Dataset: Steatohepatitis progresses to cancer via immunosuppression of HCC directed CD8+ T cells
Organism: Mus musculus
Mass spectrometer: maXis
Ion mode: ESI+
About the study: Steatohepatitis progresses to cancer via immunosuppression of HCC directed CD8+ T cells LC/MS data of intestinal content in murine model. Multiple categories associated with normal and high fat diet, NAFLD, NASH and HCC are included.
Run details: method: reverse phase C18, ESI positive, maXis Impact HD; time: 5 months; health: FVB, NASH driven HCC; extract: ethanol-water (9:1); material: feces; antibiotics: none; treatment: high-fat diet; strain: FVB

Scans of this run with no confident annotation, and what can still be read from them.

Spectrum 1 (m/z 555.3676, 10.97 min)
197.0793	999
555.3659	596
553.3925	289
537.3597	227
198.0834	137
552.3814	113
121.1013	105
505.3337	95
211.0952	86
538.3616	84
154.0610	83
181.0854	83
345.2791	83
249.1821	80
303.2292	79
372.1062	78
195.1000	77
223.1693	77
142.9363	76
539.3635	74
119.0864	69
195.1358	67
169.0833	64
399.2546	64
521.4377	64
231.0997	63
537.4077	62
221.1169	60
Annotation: Best ion formula, uncertain: C34H51O6+.
Fragment ions: 121.1013 C9H13+ | 181.0854 C10H13O3+ | 195.1000 C11H15O3+ | 195.1358 C12H19O2+ | 197.0793 C10H13O4+ | 211.0952 C11H15O4+ | 221.1169 C13H17O3+ | 223.1693 C14H23O2+ | 231.0997 C14H15O3+ | 249.1821 C16H25O2+ | 303.2292 C20H31O2+ | 345.2791 C23H37O2+ | 399.2546 C25H35O4+ (C9H16O2 lost) | 537.3597 C34H49O5+ (H2O lost) | 555.3659 C34H51O6+ precursor

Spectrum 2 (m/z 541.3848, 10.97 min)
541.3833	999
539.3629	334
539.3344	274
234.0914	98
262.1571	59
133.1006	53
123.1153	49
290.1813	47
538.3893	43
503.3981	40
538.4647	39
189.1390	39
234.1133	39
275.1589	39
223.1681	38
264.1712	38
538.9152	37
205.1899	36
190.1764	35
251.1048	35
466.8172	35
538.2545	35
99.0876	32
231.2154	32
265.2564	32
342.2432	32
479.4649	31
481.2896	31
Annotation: Best ion formula, uncertain: C34H53O5+. This scan alone may not settle the call.

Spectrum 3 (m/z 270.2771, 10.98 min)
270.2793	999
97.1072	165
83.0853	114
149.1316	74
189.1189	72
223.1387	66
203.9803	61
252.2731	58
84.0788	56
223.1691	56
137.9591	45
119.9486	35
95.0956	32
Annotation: Best ion formula, uncertain: C17H36NO+. This scan alone may not settle the call.

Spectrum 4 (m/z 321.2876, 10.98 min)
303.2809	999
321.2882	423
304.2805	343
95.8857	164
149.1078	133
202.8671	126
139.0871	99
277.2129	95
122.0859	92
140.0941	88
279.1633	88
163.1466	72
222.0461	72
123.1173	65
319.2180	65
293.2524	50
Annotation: Best ion formula, uncertain: C20H37N2O+. This scan alone may not settle the call.

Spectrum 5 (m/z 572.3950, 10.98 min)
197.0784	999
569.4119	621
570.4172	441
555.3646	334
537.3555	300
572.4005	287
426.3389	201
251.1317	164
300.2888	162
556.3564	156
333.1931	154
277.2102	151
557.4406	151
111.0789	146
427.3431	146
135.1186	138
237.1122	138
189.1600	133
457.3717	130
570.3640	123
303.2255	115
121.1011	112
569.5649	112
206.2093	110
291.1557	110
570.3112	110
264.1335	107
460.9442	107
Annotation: Best ion formula, uncertain: C34H54NO6+. Another ion of the same compound would help confirm this.

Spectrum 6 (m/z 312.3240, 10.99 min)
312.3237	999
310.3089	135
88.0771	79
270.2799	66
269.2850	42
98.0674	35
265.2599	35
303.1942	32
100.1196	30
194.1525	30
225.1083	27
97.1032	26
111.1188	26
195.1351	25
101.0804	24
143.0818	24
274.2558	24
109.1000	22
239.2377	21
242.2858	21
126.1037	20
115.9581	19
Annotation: Best ion formula, uncertain: C20H42NO+.

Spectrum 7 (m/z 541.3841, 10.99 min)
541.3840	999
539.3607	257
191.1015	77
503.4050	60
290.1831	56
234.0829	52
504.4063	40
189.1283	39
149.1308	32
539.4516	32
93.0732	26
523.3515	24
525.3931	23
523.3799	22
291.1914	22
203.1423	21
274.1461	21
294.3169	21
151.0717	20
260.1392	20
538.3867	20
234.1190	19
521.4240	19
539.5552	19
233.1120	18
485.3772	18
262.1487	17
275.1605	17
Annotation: Best ion formula, uncertain: C34H53O5+. This scan alone may not settle the call.

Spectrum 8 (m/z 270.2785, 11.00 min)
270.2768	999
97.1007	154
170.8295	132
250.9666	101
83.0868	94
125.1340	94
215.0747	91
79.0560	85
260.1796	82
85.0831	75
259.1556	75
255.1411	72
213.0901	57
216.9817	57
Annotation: Best ion formula, uncertain: C17H36NO+.

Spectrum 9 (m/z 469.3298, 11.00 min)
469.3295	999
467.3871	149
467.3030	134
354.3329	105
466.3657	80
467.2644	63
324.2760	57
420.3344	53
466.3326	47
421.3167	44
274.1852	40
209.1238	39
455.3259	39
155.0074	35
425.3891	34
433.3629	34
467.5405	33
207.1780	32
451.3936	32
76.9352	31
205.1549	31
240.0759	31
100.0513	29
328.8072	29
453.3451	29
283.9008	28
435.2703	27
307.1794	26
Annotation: Unknown.

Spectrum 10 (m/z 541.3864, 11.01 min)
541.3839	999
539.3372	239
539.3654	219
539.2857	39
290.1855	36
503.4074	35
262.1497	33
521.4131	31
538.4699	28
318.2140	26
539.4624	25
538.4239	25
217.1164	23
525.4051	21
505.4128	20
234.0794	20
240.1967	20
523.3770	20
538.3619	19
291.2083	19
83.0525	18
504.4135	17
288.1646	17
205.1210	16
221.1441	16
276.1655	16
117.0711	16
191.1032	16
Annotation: Best ion formula, uncertain: C34H53O5+. This scan alone may not settle the call.

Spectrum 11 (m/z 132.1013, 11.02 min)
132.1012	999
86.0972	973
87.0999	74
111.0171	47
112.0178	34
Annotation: Tentatively Leucine, CC(C)CC(N)C(=O)O or a related isomer (C6H13NO2, [M+H]+).
Ranked candidates for C6H13NO2 [M+H]+: 0.64 Leucine, CC(C)CC(N)C(=O)O | 0.06 Isoleucine, CCC(C)C(N)C(=O)O | 0.30 something else
Fragment ions: 86.0972 C5H12N+ (CH2O2 lost) | 132.1012 C6H14NO2+ precursor

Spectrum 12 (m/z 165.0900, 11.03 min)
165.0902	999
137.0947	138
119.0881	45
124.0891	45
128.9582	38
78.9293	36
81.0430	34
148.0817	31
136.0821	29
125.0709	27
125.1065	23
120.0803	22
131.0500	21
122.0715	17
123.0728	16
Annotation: Precursor loses CO to 137.0947. Low-mass fragments fit 120.0803 C8H10N+. Possible markers: 120.0803 (phenylalanine immonium).

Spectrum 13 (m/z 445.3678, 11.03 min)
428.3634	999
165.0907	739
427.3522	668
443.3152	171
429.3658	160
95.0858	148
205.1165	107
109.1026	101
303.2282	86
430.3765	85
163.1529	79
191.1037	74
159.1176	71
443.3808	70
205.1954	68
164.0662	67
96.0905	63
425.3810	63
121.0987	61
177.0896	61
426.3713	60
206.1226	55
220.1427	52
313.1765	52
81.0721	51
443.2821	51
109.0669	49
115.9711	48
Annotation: Best ion formula, uncertain: C29H49O3+.
Fragment ions: 95.0858 C7H11+ | 165.0907 C10H13O2+ | 177.0896 C11H13O2+ | 205.1954 C15H25+ | 303.2282 C20H31O2+ (C9H18O lost) | 427.3522 C29H47O2+ (H2O lost)

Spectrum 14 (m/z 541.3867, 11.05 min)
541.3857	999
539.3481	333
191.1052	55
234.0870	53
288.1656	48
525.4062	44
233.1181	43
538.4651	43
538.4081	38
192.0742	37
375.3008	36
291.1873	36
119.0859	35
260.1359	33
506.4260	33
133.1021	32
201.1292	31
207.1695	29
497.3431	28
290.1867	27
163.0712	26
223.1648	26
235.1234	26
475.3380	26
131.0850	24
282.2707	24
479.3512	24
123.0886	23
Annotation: Low-mass fragments fit 131.0850 C10H11+, 119.0859 C9H11+.

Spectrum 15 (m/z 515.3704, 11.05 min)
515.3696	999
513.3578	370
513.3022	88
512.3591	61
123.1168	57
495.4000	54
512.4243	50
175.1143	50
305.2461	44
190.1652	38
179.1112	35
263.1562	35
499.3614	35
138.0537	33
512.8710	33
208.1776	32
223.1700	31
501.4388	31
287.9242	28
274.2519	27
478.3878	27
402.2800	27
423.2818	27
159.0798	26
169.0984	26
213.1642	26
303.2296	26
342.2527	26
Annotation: Best ion formula, uncertain: C30H52NaO5+. This scan alone may not settle the call.

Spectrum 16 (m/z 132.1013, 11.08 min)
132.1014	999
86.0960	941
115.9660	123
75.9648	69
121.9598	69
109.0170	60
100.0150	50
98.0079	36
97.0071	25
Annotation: Tentatively Leucine, CC(C)CC(N)C(=O)O or a related isomer (C6H13NO2, [M+H]+). Class: Carboxylic acids and derivatives.
Ranked candidates for C6H13NO2 [M+H]+: 0.51 Leucine, CC(C)CC(N)C(=O)O | 0.07 Isoleucine, CCC(C)C(N)C(=O)O | 0.42 something else
Fragment ions: 86.0960 C5H12N+ (CH2O2 lost) | 132.1014 C6H14NO2+ precursor

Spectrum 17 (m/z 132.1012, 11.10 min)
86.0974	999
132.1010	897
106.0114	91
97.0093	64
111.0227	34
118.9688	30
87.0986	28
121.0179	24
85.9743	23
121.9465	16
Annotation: Ion C6H14NO2+, likely [M+H]+ of C6H13NO2; structure open. Class: Carboxylic acids and derivatives. This scan alone may not settle the call.
Ranked candidates for C6H13NO2 [M+H]+: 0.47 Leucine, CC(C)CC(N)C(=O)O | 0.06 Isoleucine, CCC(C)C(N)C(=O)O | 0.47 something else
Fragment ions: 86.0974 C5H12N+ (CH2O2 lost) | 132.1010 C6H14NO2+ precursor

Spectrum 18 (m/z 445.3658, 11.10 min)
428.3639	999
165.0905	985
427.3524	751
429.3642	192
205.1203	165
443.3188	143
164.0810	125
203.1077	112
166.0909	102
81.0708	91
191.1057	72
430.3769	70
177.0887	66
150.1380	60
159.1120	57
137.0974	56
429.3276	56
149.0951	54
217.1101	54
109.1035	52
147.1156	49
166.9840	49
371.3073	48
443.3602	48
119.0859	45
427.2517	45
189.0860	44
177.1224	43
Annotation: Ion C29H49O3+, likely [M+H]+ of C29H48O3; structure open.
Ranked candidates for C29H48O3 [M+H]+: 0.04 Cc1c(C)c2c(c(C)c1O)CC(=O)C(C)(CCCC(C)CCCC(C)CCCC(C)C)O2 | 0.03 Cc1c(C)c2c(c(C)c1O)CCC(C)(CCCC(C)CCCC(C)CCCC(C)C=O)O2 (in silico) | 0.03 Cc1c(C)c2c(c(C)c1O)CCC(C)(CCCC(C)CCCC(C)CCCC1(C)CO1)O2 (in silico) | 0.90 something else
Fragment ions: 81.0708 C6H9+ | 119.0859 C9H11+ | 147.1156 C11H15+ | 149.0951 C10H13O+ | 165.0905 C10H13O2+ | 191.1057 C12H15O2+ | 205.1203 C13H17O2+ | 427.3524 C29H47O2+ (H2O lost)

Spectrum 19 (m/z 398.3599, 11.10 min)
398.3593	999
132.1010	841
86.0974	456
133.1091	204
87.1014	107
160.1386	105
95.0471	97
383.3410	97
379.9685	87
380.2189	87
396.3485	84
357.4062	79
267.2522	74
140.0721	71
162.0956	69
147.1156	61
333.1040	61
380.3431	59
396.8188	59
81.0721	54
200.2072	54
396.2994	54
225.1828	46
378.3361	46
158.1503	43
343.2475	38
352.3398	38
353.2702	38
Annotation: Tentatively 4-methyl-2-(octadecanoylamino)pentanoic acid, CCCCCCCCCCCCCCCCCC(=O)NC(CC(C)C)C(=O)O or a related isomer (C24H47NO3, [M+H]+). Class: Carboxylic acids and derivatives.
Ranked candidates for C24H47NO3 [M+H]+: 0.21 4-methyl-2-(octadecanoylamino)pentanoic acid, CCCCCCCCCCCCCCCCCC(=O)NC(CC(C)C)C(=O)O | 0.09 2-(octadecanoylamino)hexanoic acid, CCCCCCCCCCCCCCCCCC(=O)NC(CCCC)C(=O)O | 0.70 something else
Fragment ions: 86.0974 C5H12N+ | 132.1010 C6H14NO2+ | 147.1156 C11H15+ | 225.1828 C14H25O2+ (C10H23NO lost) | 398.3593 C24H48NO3+ precursor
